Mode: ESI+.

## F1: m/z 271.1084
91.054  6 C7H7+ benzyl/tropylium,
137.061  4,
156.012  4,
172.132  4,
174.019  3,
179.074  4,
180.081  100 C13H10N+,
181.084  18,
182.096  19 C13H12N+,
208.078  5,
210.092  57,
211.094  9,
227.085  15,
236.071  13 C15H10NO2+,
237.078  4,
253.097  18 C15H13N2O2+,
254.081  44 C15H12NO3+,
255.084  7
Assignment: Likely 10,11-Dihydro-10,11-dihydroxycarbamazepine, NC(=O)N1c2ccccc2C(O)C(O)c2ccccc21 (C15H14N2O3, [M+H]+). Class: Benzazepines. Confidence 0.77. RT 3.2 min.
Structure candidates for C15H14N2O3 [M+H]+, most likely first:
  10,11-Dihydro-10,11-dihydroxycarbamazepine, NC(=O)N1c2ccccc2C(O)C(O)c2ccccc21, p=77%
  NC(=O)N1C2=CC(O)C(O)C=C2C=Cc2ccccc21, p=6%
  none of these, p=17%

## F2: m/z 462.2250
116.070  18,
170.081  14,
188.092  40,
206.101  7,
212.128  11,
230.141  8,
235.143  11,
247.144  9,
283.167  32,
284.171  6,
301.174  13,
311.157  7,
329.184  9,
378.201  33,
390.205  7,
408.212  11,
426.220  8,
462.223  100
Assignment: Low-mass fragments fit 170.081 C8H12NO3+, 116.070 C5H10NO2+. RT 2.5 min.

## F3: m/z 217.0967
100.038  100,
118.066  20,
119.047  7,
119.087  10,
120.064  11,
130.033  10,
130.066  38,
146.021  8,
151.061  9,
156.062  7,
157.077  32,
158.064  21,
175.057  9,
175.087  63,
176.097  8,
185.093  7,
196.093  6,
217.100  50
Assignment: Mass differences fit C2H2O to 175.087. Low-mass fragments fit 151.061 C6H7N4O+, 130.066 C9H8N+. RT 3.1 min.

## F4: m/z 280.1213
83.050  22 C5H7O+,
95.087  41,
97.102  21 C7H13+,
101.059  53 C5H9O2+,
120.082  20,
123.080  44 C8H11O+,
127.059  25,
141.089  18,
159.100  15,
191.070  44,
198.093  13,
219.116  12,
225.118  15,
235.137  16,
244.101  77 C11H18NO3S+,
262.111  67 C11H20NO4S+,
263.095  64 C11H19O5S+,
280.122  100 C11H22NO5S+ (precursor)
Assignment: Best ion formula, uncertain: C11H22NO5S+. Confidence 0.76. RT 2.4 min.

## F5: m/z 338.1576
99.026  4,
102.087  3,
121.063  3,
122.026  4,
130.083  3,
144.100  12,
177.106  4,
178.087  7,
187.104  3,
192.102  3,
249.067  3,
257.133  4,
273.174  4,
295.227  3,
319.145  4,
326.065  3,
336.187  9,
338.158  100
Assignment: No annotation. RT 2.9 min.

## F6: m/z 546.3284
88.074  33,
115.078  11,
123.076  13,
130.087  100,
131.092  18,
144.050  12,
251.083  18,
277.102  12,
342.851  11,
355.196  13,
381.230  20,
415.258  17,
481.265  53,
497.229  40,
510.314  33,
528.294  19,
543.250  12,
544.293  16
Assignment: Low-mass fragments fit 130.087 C6H12NO2+. RT 3.0 min.

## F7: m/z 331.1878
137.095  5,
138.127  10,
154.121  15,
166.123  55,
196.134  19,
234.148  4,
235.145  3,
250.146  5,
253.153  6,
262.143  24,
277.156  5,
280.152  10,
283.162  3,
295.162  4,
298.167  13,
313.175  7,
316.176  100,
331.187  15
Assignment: Low-mass fragments fit 166.123 C10H16NO+, 138.127 C9H16N+. RT 2.5 min.

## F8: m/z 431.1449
83.049  2,
86.096  2,
144.103  3,
192.080  16 C14H10N+,
193.088  8,
194.097  78 C14H12N+,
195.098  11,
237.102  100 C15H13N2O+,
238.105  17,
255.115  7 C20H15+,
431.147  5 C21H23N2O8+ (precursor)
Assignment: Tentatively NC(=O)N1c2ccccc2CC(OC2OC(C(=O)O)C(O)C(O)C2O)c2ccccc21 or a related isomer (C21H22N2O8, [M+H]+). Class: Benzazepines. Confidence 0.63. RT 3.2 min.
Structure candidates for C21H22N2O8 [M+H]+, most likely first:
  NC(=O)N1c2ccccc2CC(OC2OC(C(=O)O)C(O)C(O)C2O)c2ccccc21, p=63%
  none of these, p=37%

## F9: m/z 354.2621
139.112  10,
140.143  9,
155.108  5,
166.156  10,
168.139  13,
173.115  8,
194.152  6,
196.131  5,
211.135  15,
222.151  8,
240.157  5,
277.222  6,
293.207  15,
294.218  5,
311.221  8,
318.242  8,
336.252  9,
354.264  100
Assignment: Mass differences fit H2O to 336.252. Low-mass fragments fit 140.143 C9H18N+. RT 4.1 min.

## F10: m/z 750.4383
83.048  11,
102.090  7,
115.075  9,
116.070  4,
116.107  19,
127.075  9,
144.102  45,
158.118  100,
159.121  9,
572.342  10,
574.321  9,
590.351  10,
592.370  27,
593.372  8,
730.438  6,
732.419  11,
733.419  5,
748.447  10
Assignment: Low-mass fragments fit 158.118 C8H16NO2+, 144.102 C7H14NO2+, 127.075 C7H11O2+, 116.107 C6H14NO+. RT 3.4 min.

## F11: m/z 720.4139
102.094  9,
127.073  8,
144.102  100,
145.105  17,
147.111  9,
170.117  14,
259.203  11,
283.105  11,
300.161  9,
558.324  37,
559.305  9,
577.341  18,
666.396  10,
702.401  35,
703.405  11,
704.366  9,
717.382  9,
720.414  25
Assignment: Mass differences fit H2O to 702.401. Low-mass fragments fit 144.102 C7H14NO2+. RT 3.0 min.

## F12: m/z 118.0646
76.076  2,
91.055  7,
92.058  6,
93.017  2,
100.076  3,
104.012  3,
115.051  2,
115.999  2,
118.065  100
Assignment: Composition C8H8N+; not identified further. May be an in-source fragment. RT 3.2 min.

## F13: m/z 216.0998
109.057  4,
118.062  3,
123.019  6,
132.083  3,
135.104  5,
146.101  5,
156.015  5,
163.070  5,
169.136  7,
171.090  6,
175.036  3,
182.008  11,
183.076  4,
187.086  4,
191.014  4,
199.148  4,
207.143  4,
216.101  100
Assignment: Unknown. RT 2.8 min.

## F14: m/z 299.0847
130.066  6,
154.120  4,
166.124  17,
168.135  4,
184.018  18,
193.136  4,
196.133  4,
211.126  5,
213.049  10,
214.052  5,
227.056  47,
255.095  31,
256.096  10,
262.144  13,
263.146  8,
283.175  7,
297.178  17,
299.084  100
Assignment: Best ion formula, uncertain: C16H15N2O2S+. This scan alone may not settle the call. RT 3.0 min.

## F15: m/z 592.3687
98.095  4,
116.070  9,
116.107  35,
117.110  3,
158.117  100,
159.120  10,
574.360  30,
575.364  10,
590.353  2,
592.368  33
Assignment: Low-mass fragments fit 158.117 C8H16NO2+, 116.107 C6H14NO+, 116.070 C5H10NO2+. RT 3.3 min.

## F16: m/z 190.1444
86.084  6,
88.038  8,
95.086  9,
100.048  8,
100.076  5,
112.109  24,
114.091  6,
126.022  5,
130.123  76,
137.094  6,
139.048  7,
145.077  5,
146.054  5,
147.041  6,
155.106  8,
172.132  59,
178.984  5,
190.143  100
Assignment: Mass differences fit H2O to 172.132, H2O + NH3 to 155.106, C2H4O2 to 130.123. Low-mass fragments fit 130.123 C7H16NO+, 114.091 C6H12NO+, 100.076 C5H10NO+. RT 2.7 min.

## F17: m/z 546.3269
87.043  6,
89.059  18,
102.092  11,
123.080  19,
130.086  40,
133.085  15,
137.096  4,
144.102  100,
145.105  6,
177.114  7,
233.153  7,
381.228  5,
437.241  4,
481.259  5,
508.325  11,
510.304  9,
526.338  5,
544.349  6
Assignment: Low-mass fragments fit 144.102 C7H14NO2+, 130.086 C6H12NO2+, 102.092 C5H12NO+, 89.059 C4H9O2+, 87.043 C4H7O2+. RT 3.8 min.

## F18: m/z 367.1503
130.065  14 C9H8N+,
132.083  9,
144.082  15,
146.060  18 C9H8NO+,
156.080  10 C11H10N+,
170.060  9 C11H8NO+,
188.071  58 C11H10NO2+,
205.097  11 C11H13N2O2+,
218.063  13,
229.097  55 C13H13N2O2+,
230.103  11,
276.124  18,
303.130  8,
331.129  9 C17H19N2O5+,
332.113  21 C17H18NO6+,
349.141  100,
350.141  18,
367.151  30 C17H23N2O7+ (precursor)
Assignment: Composition C17H23N2O7+; not identified further. Confidence 1.00. RT 2.3 min.

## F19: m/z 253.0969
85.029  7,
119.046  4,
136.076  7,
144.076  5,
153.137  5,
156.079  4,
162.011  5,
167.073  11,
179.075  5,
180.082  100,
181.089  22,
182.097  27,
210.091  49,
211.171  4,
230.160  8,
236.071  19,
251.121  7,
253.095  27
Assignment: Composition C15H13N2O2+; not identified further. Another ion of the same compound would help confirm this. RT 3.2 min.

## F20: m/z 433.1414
83.050  2,
143.050  3,
157.065  2,
171.044  51 C11H7O2+,
172.045  6,
173.049  3,
181.066  4,
182.070  3,
189.111  3,
199.075  100,
200.079  15,
277.212  5,
325.197  2,
389.151  9 C20H25N2O4S+,
390.155  2,
433.146  4 C21H25N2O6S+ (precursor)
Assignment: Tentatively CCOc1ccc2ccccc2c1C(=O)NC(C(=O)O)C1NC(C(=O)O)C(C)(C)S1 (C21H24N2O6S, [M+H]+). Confidence 0.68. RT 4.1 min.
Structure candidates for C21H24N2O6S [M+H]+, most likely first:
  CCOc1ccc2ccccc2c1C(=O)NC(C(=O)O)C1NC(C(=O)O)C(C)(C)S1, p=68%
  none of these, p=32%

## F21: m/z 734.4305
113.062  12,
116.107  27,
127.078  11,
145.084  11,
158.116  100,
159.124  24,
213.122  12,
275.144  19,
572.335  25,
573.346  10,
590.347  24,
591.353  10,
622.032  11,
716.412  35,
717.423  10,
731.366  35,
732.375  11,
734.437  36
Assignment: Low-mass fragments fit 159.124 C6H15N4O+, 116.107 C6H14NO+. RT 3.0 min.

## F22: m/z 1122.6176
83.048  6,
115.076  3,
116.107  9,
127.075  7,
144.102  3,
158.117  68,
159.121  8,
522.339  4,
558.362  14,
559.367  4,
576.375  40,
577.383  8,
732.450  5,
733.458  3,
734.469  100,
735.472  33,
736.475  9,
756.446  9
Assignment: Low-mass fragments fit 158.117 C8H16NO2+, 127.075 C7H11O2+, 116.107 C6H14NO+. RT 4.1 min.

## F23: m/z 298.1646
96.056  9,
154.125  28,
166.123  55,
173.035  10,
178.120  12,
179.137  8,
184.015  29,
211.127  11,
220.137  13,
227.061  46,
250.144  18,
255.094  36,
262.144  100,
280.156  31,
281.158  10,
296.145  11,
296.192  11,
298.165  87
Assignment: C15H24NO5+; most likely C15H23NO5 as [M+H]+. No structure assigned. RT 3.1 min.

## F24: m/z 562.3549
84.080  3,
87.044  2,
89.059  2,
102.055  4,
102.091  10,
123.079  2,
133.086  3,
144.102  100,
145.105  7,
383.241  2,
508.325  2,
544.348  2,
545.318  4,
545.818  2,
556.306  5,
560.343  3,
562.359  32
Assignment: Low-mass fragments fit 144.102 C7H14NO2+, 102.091 C5H12NO+. RT 3.5 min.

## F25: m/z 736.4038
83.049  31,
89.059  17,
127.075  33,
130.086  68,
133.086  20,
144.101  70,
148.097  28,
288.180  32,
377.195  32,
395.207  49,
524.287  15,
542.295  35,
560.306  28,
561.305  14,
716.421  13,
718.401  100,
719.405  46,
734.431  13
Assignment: Low-mass fragments fit 148.097 C6H14NO3+, 144.101 C7H14NO2+, 130.086 C6H12NO2+, 127.075 C7H11O2+, 89.059 C4H9O2+, 83.049 C5H7O+. RT 3.3 min.

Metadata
Source: Homo sapiens
Mass spectrometer: maXis impact HD
Study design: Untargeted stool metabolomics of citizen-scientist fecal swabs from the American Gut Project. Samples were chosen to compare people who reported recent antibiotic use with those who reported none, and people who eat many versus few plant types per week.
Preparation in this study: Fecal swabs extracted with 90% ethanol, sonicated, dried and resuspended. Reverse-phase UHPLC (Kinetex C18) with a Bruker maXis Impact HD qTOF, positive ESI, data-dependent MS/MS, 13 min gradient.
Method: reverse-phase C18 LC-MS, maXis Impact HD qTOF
Material: stool (fecal swab)
Extract: 90% ethanol-water
Study: American Gut Phase 1 - Metabolomics
